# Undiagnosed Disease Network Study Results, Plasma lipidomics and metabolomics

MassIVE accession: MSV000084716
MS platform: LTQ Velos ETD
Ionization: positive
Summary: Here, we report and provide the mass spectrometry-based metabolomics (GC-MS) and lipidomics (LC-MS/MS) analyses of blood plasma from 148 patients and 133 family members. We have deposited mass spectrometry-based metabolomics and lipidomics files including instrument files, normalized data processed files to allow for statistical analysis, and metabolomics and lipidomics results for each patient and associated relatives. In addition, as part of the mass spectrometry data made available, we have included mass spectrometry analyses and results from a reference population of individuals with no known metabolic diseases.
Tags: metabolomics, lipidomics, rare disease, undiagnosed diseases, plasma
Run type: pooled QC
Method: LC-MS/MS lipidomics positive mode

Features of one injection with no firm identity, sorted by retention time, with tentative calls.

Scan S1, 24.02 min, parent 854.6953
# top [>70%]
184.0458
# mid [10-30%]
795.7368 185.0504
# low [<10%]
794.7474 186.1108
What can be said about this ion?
Tentative composition C50H97NO7P+. This scan alone may not settle the call.

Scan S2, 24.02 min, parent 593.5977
# top [>70%]
310.3109 [C20H40NO+]
# high [30-70%]
327.3373 [C20H43N2O+]
# mid [10-30%]
309.3270 [C20H41N2+]
Best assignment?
[M+H]+ of C38H76N2O2; probably CCCCCCCCCCCCCCCCCC(=O)NCCNC(=O)CCCCCCCCCCCCCCCCC or a near isomer. Class: Fatty Acyls. Estimated probability 0.75.
Candidates for C38H76N2O2 [M+H]+, with the chance of each: 0.75 CCCCCCCCCCCCCCCCCC(=O)NCCNC(=O)CCCCCCCCCCCCCCCCC | 0.25 none of these

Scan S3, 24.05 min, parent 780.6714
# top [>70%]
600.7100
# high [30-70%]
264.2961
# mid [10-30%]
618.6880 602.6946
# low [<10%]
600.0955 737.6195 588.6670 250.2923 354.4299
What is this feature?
The ion is C47H90NO7+. This scan alone may not settle the call. Much of the strong signal is not assigned to this ion.

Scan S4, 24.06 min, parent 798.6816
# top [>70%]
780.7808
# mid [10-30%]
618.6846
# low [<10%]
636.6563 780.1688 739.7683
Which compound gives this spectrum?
The ion is C47H92NO8+. This scan alone may not settle the call. Much of the strong signal is not assigned to this ion.

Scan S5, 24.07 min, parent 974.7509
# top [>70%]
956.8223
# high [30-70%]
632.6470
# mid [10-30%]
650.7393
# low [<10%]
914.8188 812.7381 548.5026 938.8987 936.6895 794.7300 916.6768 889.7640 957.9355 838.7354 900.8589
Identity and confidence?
Tentative composition C54H104NO13+. This scan alone may not settle the call. Much of the strong signal is not assigned to this ion.

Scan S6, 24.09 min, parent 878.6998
# top [>70%]
184.0387 [C11H6NO2+]
# high [30-70%]
818.6121
# mid [10-30%]
819.6111
# low [<10%]
592.4908 695.7208 817.6414 820.6113
Annotation?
Ion C52H97NO7P+, likely [M+H]+ of C52H96NO7P; structure open. This scan alone may not settle the call. Estimated probability 0.75.

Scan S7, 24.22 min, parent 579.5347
# top [>70%]
579.5349 [C37H71O4+ (precursor)]
# high [30-70%]
95.0854 [C7H11+] 109.1012 [C8H13+]
# mid [10-30%]
123.1169 [C9H15+] 97.1010 [C7H13+] 239.2374 [C16H31O+] 137.1327 [C10H17+] 111.1168 [C8H15+]
# low [<10%]
267.2685 [C18H35O+] 151.1483 [C11H19+] 125.1325 [C9H17+] 221.2267 [C16H29+] 249.2581 [C18H33+] 165.1640 [C12H21+] 96.0887 110.1044 240.2404 124.1203
What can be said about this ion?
Tentative composition C37H71O4+.

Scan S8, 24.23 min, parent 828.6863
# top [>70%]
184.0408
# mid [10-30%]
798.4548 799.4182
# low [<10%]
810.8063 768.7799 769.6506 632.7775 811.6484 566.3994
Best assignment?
Tentative composition C48H95NO7P+. This scan alone may not settle the call.
